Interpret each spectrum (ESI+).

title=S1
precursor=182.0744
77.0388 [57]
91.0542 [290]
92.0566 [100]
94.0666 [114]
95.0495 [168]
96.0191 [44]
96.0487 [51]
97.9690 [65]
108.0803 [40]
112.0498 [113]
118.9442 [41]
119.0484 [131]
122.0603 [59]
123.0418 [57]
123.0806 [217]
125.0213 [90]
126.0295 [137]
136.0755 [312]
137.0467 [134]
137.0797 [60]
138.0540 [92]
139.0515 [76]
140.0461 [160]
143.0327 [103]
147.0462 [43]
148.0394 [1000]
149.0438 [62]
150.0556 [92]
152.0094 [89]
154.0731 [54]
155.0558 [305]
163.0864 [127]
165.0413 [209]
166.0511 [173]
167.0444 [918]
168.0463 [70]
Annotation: Fragments with one fitting formula: 91.0542 C7H7+, 77.0388 C6H5+. It comes off at 24 s.

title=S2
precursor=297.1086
81.0711 [32]
85.0394 [131] C3H5N2O+
88.0395 [81] C3H6NO2+
91.0543 [110] C7H7+
95.0501 [46] C6H7O+
107.0490 [179] C7H7O+
119.0496 [172] C8H7O+
120.0533 [37]
120.0816 [33]
121.0668 [63]
123.0441 [296]
123.0791 [78]
124.0502 [35]
129.1026 [41] C6H13N2O+
136.0758 [1000] C8H10NO+
137.0802 [83]
146.0591 [113]
147.0440 [252] C9H7O2+
152.0566 [36]
160.0708 [31]
163.0858 [54] C9H11N2O+
165.0542 [498] C9H9O3+
166.0662 [91] C12H8N+
173.0647 [38]
179.0666 [52] C5H11N2O5+
182.0815 [146] C9H12NO3+
188.0721 [100]
195.1130 [36]
198.0549 [131] C12H8NO2+ (CH9NO4 lost)
206.0807 [80] C11H12NO3+ (C2H5NO3 lost)
216.0638 [117] C9H12O6+•
234.0788 [35]
237.1118 [98]
251.1034 [108] C12H15N2O4+ (CH2O2 lost)
295.1174 [44]
295.1619 [37]
Annotation: [M+H]+ of C13H16N2O6; a weak lead is Aspartyltyrosine, NC(CC(=O)O)C(=O)NC(Cc1ccc(O)cc1)C(=O)O or something close to it. It comes off at 25 s.
Chance of each structure for C13H16N2O6 [M+H]+: Aspartyltyrosine, NC(CC(=O)O)C(=O)NC(Cc1ccc(O)cc1)C(=O)O (69%) | NC(CC(=O)NC(Cc1ccc(O)cc1)C(=O)O)C(=O)O (3%) | something else (28%)

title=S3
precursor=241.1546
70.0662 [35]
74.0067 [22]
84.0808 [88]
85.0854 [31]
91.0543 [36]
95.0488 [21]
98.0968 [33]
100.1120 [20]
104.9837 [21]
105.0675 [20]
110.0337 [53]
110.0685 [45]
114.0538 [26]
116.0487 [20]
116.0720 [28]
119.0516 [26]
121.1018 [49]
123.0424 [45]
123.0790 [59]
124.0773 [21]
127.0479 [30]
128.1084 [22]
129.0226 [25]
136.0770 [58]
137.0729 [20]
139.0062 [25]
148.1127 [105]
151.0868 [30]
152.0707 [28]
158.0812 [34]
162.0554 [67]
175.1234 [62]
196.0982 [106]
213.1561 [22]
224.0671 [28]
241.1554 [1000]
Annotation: Tentative composition C12H21N2O3+. A better scan would help confirm this. It comes off at 25 s.

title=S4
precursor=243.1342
79.0556 [61]
84.0446 [718] C4H6NO+
85.0456 [140]
86.0963 [1000] C5H12N+
88.0390 [154] C3H6NO2+
98.0219 [87]
107.0856 [99] C8H11+
110.0237 [154] C5H4NO2+
111.0762 [58]
113.1058 [115]
120.0807 [91] C8H10N+
123.0821 [142]
124.0395 [60] C6H6NO2+
127.0501 [94] C5H7N2O2+
129.0650 [88] C5H9N2O2+
132.1014 [105] C6H14NO2+
138.0919 [74] C8H12NO+
141.0664 [64] C6H9N2O2+
141.1028 [193] C7H13N2O+
142.1046 [53]
145.1020 [53]
147.0818 [60]
150.0955 [70]
152.1051 [59]
156.1033 [74]
166.0857 [216] C9H12NO2+ (C2H7NO2 lost)
179.1094 [51]
197.1269 [122]
212.0898 [54]
225.1320 [54]
Annotation: C11H19N2O4+; most likely C11H18N2O4 as [M+H]+. No structure assigned. Class: Carboxylic acids and derivatives. It comes off at 35 s.
Chance of each structure for C11H18N2O4 [M+H]+: Pyroglutamylleucine, CC(C)CC(NC(=O)C1CCC(=O)N1)C(=O)O (15%) | PyroglutamylIsoleucine, CCC(C)C(NC(=O)C1CCC(=O)N1)C(=O)O (5%) | something else (80%)

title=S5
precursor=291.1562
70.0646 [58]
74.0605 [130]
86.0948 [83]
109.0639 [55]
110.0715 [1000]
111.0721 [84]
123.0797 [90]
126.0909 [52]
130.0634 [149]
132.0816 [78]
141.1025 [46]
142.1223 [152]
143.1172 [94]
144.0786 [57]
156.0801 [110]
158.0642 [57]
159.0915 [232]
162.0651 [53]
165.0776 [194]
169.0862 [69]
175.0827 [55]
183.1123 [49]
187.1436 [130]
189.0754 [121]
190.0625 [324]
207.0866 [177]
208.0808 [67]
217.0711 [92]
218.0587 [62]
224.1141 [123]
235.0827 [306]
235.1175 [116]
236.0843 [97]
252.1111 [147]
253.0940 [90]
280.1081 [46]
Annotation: Fragments with one fitting formula: 159.0915 C10H11N2+, 156.0801 C11H10N+, 74.0605 C3H8NO+, 70.0646 C4H8N+. It comes off at 38 s.

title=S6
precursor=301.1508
72.0823 [206]
81.0700 [80] C6H9+
84.0445 [90] C4H6NO+
84.0827 [149]
87.0559 [99] C3H7N2O+
96.0811 [814] C6H10N+
99.0058 [109]
100.0770 [128]
102.0924 [365] C5H12NO+
109.0998 [86]
111.0555 [96] C5H7N2O+
113.1052 [88]
121.0999 [94]
123.0817 [101]
123.1160 [157] C9H15+
139.0509 [140] C6H7N2O2+
141.1021 [998] C7H13N2O+
142.0463 [70]
142.0878 [150]
151.0848 [121]
156.0771 [307] C6H10N3O2+
157.0616 [444] C6H9N2O3+
165.1004 [149]
167.0424 [112]
169.0956 [74]
185.0563 [1000] C7H9N2O4+
186.0565 [96]
187.1055 [125]
193.0981 [429] C10H13N2O2+
197.0964 [102]
202.0819 [220] C7H12N3O4+ (C5H9NO lost)
210.1234 [152] C10H16N3O2+ (C2H5NO3 lost)
211.1081 [208] C10H15N2O3+ (C2H6N2O2 lost)
239.1024 [977] C11H15N2O4+ (CH6N2O lost)
240.1032 [123]
256.1280 [412]
Annotation: C12H21N4O5+; most likely C12H20N4O5 as [M+H]+. No structure assigned. It comes off at 47 s.
Chance of each structure for C12H20N4O5 [M+H]+: C=C(NC(=O)C(N)C(C)C)C(=O)NC(CC(N)=O)C(=O)O (in silico) (11%) | C=C(NC(C(N)=O)C(C)C)C(=O)NC(CC(N)=O)C(=O)O (in silico) (3%) | something else (86%)

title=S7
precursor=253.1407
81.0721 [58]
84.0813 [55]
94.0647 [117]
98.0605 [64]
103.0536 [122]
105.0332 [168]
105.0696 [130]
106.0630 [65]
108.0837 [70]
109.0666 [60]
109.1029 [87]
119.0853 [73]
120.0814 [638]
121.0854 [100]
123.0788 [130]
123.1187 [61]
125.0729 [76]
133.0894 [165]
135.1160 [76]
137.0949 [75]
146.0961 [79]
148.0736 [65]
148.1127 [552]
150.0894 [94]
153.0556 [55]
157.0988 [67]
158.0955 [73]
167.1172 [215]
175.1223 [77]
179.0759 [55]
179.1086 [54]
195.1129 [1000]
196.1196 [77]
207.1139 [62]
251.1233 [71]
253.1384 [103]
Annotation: Fragments with one fitting formula: 146.0961 C10H12N+, 94.0647 C6H8N+, 84.0813 C5H10N+. It comes off at 49 s.

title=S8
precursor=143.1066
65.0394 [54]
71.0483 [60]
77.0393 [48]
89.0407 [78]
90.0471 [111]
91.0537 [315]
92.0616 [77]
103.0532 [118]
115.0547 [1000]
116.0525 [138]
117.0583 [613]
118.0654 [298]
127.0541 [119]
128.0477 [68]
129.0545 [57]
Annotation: Tentative composition C8H15O2+. Much of the strong signal is not assigned to this ion. It comes off at 57 s.

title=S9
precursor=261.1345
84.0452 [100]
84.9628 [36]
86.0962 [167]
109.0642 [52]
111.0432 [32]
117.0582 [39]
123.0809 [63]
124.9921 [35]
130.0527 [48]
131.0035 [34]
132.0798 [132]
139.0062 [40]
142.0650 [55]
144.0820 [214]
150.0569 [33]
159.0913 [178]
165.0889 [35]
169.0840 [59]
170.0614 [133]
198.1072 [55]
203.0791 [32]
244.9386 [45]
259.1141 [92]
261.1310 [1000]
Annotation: Fragments with one fitting formula: 159.0913 C10H11N2+, 142.0650 C10H8N+, 86.0962 C5H12N+, 84.0452 C4H6NO+. It comes off at 69 s.

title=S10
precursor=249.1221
84.0801 [38]
109.0663 [52]
110.0716 [36]
115.0530 [50]
117.0697 [54] C9H9+
118.0627 [60]
123.0806 [125]
129.0692 [102] C10H9+
131.0752 [58]
133.0869 [39]
141.0695 [74] C11H9+
142.0647 [49] C10H8N+
143.0750 [146]
144.0809 [1000] C10H10N+
145.0835 [160]
154.0654 [145] C11H8N+ (C2H9NO3 lost)
156.0797 [167]
157.0869 [47] C8H13O3+ (C5H4N2 lost)
158.0967 [544] C11H12N+ (C2H5NO3 lost)
160.0765 [83] C10H10NO+ (C3H7NO2 lost)
163.0347 [51]
167.0723 [95]
168.0802 [543] C12H10N+ (CH7NO3 lost)
169.0878 [222] C12H11N+•
170.0943 [76]
172.0758 [514] C11H10NO+ (C2H7NO2 lost)
173.0800 [78]
174.0882 [50]
175.0681 [38]
183.0678 [52]
184.0751 [89] C12H10NO+ (CH7NO2 lost)
186.0941 [61]
196.0759 [232] C13H10NO+ (2 H2O + NH3 lost)
197.0805 [52]
214.0875 [141] C13H12NO2+ (H2O + NH3 lost)
232.0981 [102] C13H14NO3+ (NH3 lost)
Annotation: C13H17N2O3+; most likely C13H16N2O3 as [M+H]+. No structure assigned. It comes off at 71 s.
Chance of each structure for C13H16N2O3 [M+H]+: 2-amino-3-[2-(2-hydroxyethyl)-1H-indol-3-yl]propanoic acid, NC(Cc1c(CCO)[nH]c2ccccc12)C(=O)O (26%) | NC(CC12COCC1Nc1ccccc12)C(=O)O (6%) | NC(CC12CCOC1Nc1ccccc12)C(=O)O (4%) | NC(CC12OCCC1Nc1ccccc12)C(=O)O (4%) | something else (60%)

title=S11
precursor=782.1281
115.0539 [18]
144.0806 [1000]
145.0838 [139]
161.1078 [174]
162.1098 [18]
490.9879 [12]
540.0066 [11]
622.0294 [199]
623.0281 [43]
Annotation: Fragments with one fitting formula: 161.1078 C10H13N2+, 144.0806 C10H10N+. It comes off at 76 s.

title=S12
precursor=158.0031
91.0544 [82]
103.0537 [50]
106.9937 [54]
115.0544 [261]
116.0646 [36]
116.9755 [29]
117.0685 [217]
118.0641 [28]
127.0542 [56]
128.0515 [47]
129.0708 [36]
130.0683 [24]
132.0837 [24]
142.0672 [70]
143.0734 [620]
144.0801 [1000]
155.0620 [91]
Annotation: Not annotated. It comes off at 76 s.

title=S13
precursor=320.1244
97.0382 [39]
118.0651 [66] C8H8N+
130.0657 [220] C9H8N+
132.0784 [46]
143.0465 [99]
143.0724 [51]
144.0809 [100] C10H10N+
146.0612 [486]
147.0636 [50]
158.0848 [144] C10H10N2+•
159.0928 [181] C10H11N2+
169.0744 [57]
170.0654 [115]
171.0947 [91]
179.1121 [44]
188.0710 [1000] C11H10NO2+
189.0736 [46]
203.1038 [51]
205.0996 [74]
239.0813 [39]
243.0773 [60] C13H11N2O3+ (C2H7NO2 lost)
261.1470 [43]
303.1381 [54]
Annotation: [M+H]+ of C15H17N3O5; a weak lead is aspartyltryptophan, NC(CC(=O)O)C(=O)NC(Cc1c[nH]c2ccccc12)C(=O)O or something close to it. It comes off at 112 s.
Chance of each structure for C15H17N3O5 [M+H]+: aspartyltryptophan, NC(CC(=O)O)C(=O)NC(Cc1c[nH]c2ccccc12)C(=O)O (62%) | NC(CC(=O)NC(Cc1c[nH]c2ccccc12)C(=O)O)C(=O)O (4%) | something else (34%)

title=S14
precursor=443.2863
70.0656 [211] C4H8N+
86.0966 [177] C5H12N+
87.1056 [73]
120.0790 [66]
129.1030 [44] C6H13N2O+
139.0078 [45]
157.0178 [66]
173.1274 [66]
199.1070 [70] C9H15N2O3+
199.1825 [216]
200.1792 [57]
201.0842 [45]
203.1023 [171] C8H15N2O4+
215.0244 [48]
215.1385 [108] C10H19N2O3+
217.1191 [1000] C9H17N2O4+
218.1239 [112]
223.0611 [51]
236.0593 [45]
253.1411 [54]
300.1305 [54]
300.1582 [78] C18H22NO3+
330.1992 [56]
Annotation: C21H39N4O6+; most likely C21H38N4O6 as [M+H]+. No structure assigned. It comes off at 187 s.

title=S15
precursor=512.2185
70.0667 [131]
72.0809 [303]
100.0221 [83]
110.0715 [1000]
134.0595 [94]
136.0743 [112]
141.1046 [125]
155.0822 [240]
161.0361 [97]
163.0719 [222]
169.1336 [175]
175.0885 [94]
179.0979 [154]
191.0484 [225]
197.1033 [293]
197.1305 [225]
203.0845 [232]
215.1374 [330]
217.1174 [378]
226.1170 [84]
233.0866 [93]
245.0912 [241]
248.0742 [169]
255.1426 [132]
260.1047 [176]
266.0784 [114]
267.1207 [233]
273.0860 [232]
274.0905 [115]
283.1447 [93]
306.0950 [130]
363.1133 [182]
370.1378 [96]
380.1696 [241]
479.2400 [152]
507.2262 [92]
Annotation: Fragments with one fitting formula: 72.0809 C4H10N+. It comes off at 192 s.

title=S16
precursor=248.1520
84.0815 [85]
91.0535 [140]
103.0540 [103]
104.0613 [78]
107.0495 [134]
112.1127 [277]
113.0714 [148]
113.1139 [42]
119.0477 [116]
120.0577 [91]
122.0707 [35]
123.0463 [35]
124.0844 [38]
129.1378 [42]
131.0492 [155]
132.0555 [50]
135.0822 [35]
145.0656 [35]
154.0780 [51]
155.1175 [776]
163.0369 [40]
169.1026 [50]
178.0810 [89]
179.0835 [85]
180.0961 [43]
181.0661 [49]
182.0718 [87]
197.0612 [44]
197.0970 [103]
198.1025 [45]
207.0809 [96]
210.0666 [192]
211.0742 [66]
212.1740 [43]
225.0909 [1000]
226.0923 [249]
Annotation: Fragments with one fitting formula: 113.0714 C5H9N2O+, 112.1127 C7H14N+, 84.0815 C5H10N+. It comes off at 199 s.

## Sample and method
Organism: Homo sapiens
Mass spectrometer: maXis
Preparation in this study: Dry fecal swabs extracted with 90% ethanol, resuspended in 50% methanol; internal standards sulfonamides; C18 reverse-phase UHPLC, Bruker maXis Impact HD, positive ESI.
Extract: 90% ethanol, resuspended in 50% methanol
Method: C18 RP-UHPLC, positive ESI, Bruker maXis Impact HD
Material: feces (swab extract)
Project: feeding study
